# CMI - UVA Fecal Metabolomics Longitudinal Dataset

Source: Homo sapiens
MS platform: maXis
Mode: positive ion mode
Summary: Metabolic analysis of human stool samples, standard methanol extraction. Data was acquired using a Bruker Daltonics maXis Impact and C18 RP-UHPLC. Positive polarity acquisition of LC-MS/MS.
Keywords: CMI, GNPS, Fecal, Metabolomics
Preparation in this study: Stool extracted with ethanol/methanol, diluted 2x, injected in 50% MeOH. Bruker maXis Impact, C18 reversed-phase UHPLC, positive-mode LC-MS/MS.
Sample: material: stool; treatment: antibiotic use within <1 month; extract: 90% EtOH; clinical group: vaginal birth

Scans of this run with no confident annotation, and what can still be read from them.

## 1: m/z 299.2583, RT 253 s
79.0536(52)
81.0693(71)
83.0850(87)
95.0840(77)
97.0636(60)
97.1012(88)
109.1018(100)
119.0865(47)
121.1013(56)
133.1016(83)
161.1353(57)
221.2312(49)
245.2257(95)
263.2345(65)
Neutral losses: 3 H2O to 245.2257. By mass alone: 97.1012 C7H13+, 83.0850 C6H11+, 81.0693 C6H9+, 79.0536 C6H7+.

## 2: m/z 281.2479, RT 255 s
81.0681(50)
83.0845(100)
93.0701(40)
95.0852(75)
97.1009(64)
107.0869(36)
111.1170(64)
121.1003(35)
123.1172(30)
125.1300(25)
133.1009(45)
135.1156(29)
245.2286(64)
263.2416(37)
The ion is C18H33O2+. Likely class: Fatty Acyls. A better scan would help confirm this.

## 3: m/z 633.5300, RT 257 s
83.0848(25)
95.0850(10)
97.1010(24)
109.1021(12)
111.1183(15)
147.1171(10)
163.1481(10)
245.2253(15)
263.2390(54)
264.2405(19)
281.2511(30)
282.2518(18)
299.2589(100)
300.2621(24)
The ion is C36H73O8+. A better scan would help confirm this.

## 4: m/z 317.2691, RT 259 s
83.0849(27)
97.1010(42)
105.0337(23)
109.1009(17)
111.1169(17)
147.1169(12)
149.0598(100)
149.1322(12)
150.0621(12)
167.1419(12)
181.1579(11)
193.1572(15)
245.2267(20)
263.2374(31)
Neutral losses: 3 H2O to 263.2374. The ion is C18H37O4+.

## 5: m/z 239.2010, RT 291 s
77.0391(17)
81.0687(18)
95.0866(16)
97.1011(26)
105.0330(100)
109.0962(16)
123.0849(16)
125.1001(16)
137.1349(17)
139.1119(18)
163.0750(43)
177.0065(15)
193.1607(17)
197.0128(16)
The ion is C15H27O2+. Much of the strong signal is not assigned to this ion.

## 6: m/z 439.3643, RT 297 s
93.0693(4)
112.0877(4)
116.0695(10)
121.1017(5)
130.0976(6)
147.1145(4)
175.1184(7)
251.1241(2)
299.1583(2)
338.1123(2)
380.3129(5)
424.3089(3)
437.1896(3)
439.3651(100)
By mass alone: 130.0976 C5H12N3O+, 93.0693 C7H9+.

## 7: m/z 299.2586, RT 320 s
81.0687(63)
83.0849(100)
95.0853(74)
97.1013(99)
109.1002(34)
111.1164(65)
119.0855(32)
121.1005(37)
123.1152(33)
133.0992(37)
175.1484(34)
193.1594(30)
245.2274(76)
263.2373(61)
Neutral losses: 2 H2O to 263.2373. Likely formula C18H34O3 ([M+H]+, ion C18H35O3+).
Candidates for C18H34O3 [M+H]+, with the chance of each: FA 18:1+1O, CCCCCCCCC1OC1CCCCCCCC(=O)O: 15%; 10-Oxooctadecanoic acid, CCCCCCCCC(=O)CCCCCCCCC(=O)O: 5%; 12-Oxooctadecanoic acid, CCCCCCC(=O)CCCCCCCCCCC(=O)O: 4%; not listed: 76%

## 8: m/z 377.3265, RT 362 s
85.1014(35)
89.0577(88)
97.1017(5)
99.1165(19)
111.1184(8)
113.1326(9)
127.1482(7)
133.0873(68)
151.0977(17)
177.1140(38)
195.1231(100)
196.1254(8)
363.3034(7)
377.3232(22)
By mass alone: 151.0977 C7H11N4+, 127.1482 C9H19+, 113.1326 C8H17+, 99.1165 C7H15+, 85.1014 C6H13+.

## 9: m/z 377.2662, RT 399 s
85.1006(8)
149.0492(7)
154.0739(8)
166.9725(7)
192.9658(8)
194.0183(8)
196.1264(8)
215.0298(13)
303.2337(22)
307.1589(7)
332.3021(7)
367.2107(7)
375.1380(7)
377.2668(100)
By mass alone: 85.1006 C6H13+.

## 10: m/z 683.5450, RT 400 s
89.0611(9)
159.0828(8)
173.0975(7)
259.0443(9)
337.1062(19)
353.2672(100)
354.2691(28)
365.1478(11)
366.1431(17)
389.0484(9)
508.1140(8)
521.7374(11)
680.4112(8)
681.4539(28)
The ion is C38H76NaO8+. A better scan would help confirm this.

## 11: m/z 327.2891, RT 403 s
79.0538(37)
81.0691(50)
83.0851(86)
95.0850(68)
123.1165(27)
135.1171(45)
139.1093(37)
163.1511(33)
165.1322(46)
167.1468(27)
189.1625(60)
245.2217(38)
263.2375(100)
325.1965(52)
Ion formula probably C20H39O3+.

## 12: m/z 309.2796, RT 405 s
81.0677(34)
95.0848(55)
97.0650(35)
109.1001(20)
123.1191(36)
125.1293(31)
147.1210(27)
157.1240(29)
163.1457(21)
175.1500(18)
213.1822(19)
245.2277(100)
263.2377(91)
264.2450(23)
Neutral losses: C2H6O to 263.2377. The ion is C20H37O2+.

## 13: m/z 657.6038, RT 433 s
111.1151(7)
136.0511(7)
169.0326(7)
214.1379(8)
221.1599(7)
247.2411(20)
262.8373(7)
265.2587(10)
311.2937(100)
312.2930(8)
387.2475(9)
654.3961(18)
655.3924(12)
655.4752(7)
Ion formula probably C40H81O6+.

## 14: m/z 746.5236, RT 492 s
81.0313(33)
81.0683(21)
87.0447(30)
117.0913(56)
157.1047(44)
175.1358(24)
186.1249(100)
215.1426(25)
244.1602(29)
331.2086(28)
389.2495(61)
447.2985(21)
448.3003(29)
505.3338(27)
No confident match or formula.

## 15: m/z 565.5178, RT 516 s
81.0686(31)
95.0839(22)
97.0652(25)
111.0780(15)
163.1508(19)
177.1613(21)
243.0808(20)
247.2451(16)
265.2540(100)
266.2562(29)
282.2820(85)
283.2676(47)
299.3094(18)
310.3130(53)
Ion formula probably C36H69O4+. A better scan would help confirm this.

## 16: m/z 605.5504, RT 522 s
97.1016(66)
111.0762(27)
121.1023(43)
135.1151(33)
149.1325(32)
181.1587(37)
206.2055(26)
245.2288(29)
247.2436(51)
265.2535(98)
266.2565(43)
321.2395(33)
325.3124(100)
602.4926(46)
The ion is C39H73O4+.

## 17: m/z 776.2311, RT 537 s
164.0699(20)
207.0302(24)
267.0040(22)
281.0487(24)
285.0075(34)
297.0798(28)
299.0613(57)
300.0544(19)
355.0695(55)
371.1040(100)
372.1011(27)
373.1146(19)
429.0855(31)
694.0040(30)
No confident match or formula.

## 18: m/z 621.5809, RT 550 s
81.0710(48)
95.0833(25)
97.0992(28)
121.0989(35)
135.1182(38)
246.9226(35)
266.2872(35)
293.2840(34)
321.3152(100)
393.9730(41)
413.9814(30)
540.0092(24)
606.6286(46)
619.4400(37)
The ion is C40H77O4+. A better scan would help confirm this.

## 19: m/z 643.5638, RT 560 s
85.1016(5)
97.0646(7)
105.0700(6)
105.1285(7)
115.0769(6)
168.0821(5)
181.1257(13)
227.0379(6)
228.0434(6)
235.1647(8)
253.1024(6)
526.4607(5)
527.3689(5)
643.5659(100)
By mass alone: 105.0700 C8H9+, 97.0646 C6H9O+.

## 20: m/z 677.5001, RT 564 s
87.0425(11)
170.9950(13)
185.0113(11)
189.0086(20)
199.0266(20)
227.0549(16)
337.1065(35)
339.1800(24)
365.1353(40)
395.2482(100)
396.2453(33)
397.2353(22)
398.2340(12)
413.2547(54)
Not annotated.

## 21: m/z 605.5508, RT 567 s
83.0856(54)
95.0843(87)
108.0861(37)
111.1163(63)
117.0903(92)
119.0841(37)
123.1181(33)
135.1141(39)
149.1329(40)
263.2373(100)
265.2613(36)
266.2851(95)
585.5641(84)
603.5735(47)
Ion formula probably C39H73O4+.

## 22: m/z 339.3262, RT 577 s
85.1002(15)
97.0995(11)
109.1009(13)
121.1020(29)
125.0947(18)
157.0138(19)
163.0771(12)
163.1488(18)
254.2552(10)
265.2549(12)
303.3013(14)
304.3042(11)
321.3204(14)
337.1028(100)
Ion formula probably C22H43O2+.

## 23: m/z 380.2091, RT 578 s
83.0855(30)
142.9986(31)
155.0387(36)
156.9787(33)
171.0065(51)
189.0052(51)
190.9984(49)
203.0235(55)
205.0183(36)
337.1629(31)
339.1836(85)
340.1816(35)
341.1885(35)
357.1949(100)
By mass alone: 83.0855 C6H11+.

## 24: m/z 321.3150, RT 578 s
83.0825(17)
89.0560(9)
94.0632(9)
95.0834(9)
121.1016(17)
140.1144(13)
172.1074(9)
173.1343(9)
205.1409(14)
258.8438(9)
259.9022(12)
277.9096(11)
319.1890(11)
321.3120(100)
Not annotated.

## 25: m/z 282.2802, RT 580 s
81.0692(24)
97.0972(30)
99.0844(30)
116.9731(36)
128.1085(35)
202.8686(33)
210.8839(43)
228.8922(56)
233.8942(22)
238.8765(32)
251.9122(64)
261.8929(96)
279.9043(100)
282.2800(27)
By mass alone: 81.0692 C6H9+.

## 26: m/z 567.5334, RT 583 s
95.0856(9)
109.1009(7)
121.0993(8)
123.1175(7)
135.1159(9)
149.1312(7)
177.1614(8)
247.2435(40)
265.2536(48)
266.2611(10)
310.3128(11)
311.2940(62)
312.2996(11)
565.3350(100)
Ion formula probably C36H71O4+. A better scan would help confirm this.

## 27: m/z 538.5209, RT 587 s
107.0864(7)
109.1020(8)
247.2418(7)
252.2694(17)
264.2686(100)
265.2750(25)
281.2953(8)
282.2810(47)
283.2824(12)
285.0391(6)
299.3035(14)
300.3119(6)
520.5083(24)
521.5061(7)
Neutral losses: H2O to 520.5083. Likely formula C34H67NO3 ([M+H]+, ion C34H68NO3+). Likely class: Sphingolipids. A better scan would help confirm this.

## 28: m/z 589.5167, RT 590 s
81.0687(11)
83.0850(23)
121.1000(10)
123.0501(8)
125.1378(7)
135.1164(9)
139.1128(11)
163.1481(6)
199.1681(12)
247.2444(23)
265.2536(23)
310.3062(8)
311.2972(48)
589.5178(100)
The ion is C36H70NaO4+. Another ion of the same compound would help confirm this.

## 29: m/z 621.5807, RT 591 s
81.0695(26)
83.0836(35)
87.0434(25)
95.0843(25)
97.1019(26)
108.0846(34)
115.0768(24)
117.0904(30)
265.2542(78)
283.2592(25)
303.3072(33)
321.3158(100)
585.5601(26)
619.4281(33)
The ion is C40H77O4+.
